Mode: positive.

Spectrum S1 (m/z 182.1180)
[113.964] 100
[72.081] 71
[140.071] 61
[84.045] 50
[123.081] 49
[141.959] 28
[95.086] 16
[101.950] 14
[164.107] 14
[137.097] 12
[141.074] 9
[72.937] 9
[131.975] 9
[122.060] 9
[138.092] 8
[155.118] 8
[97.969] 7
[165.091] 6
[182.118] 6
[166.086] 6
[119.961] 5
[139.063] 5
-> Likely formula C10H15NO2 ([M+H]+, ion C10H16NO2+). Confidence 0.89. tR 120 s.
Peak assignments: m/z 72.081 C4H10N+; m/z 84.045 C4H6NO+ (C6H10O lost); m/z 95.086 C7H11+ (C3H5NO2 lost); m/z 122.060 C7H8NO+ (C3H8O lost); m/z 137.097 C9H13O+ (CH3NO lost); m/z 138.092 C8H12NO+ (C2H4O lost); m/z 140.071 C7H10NO2+ (C3H6 lost); m/z 164.107 C10H14NO+ (H2O lost); m/z 165.091 C10H13O2+ (NH3 lost); m/z 166.086 C9H12NO2+ (CH4 lost); m/z 182.118 C10H16NO2+ (precursor)

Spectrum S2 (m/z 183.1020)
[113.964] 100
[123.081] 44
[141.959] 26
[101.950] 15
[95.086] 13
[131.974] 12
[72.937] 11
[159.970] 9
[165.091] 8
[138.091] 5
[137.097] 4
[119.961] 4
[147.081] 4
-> Likely formula C10H14O3 ([M+H]+, ion C10H15O3+). Much of the strong signal is not assigned to this ion. tR 117 s.

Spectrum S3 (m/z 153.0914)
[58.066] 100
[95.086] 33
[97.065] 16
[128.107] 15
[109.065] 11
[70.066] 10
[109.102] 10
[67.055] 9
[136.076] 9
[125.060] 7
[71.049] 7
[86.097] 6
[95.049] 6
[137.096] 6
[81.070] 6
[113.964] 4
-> Losses from the precursor: CO2 to 109.102. By mass alone: 125.060 C7H9O2+, 109.102 C8H13+, 109.065 C7H9O+, 97.065 C6H9O+, 95.086 C7H11+, 95.049 C6H7O+, 81.070 C6H9+, 71.049 C4H7O+, 67.055 C5H7+, 58.066 C3H8N+. tR 120 s.

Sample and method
Organism or sample type: Homo sapiens
MS platform: Q Exactive
Treatment: peroxymonosulfate bleaching
Material: tooth crown (enamel and dentin)
Method: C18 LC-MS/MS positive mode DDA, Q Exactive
Title: phase 3 300 human teeth samples
Accession: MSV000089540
